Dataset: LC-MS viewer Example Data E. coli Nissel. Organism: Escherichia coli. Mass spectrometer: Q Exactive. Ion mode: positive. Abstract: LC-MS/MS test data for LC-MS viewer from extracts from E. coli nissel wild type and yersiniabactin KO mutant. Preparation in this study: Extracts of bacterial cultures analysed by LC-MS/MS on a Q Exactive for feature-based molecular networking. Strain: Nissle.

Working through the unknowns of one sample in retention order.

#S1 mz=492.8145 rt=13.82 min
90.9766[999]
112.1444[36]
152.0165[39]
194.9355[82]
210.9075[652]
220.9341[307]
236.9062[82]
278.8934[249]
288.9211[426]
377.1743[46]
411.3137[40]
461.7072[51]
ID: Likely inorganic or metal-containing ion. (p = 0.80)

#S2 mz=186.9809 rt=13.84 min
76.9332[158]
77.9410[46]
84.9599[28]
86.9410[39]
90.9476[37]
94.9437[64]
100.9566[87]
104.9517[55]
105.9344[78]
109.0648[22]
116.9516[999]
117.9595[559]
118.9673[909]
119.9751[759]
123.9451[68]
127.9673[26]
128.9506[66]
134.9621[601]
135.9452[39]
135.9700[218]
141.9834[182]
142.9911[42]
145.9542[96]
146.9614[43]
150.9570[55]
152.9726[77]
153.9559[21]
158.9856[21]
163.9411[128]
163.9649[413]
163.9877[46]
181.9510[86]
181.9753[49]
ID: Likely inorganic or metal-containing ion. (p = 0.80)

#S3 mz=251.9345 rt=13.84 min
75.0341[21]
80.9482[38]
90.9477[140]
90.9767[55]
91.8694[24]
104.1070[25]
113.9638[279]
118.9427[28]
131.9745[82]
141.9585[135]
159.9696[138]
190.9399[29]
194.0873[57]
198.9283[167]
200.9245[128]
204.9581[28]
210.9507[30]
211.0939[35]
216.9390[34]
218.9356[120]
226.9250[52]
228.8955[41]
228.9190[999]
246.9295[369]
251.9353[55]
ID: Likely inorganic or metal-containing ion. (p = 0.80)

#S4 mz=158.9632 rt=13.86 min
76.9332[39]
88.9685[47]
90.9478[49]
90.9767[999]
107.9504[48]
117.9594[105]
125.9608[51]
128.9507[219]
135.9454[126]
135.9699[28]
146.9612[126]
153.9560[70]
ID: Likely inorganic or metal-containing ion. (p = 0.80)

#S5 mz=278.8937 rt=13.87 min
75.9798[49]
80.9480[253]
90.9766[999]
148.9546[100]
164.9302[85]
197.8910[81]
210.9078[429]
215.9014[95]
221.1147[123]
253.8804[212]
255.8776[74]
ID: Likely inorganic or metal-containing ion. (p = 0.80)

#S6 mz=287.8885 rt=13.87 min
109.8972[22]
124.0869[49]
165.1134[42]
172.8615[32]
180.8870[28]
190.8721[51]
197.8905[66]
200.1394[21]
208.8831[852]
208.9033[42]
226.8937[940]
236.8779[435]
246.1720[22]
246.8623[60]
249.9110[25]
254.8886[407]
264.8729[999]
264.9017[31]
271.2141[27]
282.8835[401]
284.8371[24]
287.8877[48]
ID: Likely inorganic or metal-containing ion. (p = 0.80)

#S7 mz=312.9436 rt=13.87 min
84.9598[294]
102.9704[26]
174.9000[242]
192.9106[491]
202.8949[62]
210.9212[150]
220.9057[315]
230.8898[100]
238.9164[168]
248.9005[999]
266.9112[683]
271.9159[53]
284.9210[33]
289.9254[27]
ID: Likely inorganic or metal-containing ion. (p = 0.80)

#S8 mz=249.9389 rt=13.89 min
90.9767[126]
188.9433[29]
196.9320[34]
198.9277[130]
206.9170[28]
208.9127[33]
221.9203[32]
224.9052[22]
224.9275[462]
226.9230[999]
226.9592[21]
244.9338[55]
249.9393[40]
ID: Likely inorganic or metal-containing ion. (p = 0.80)
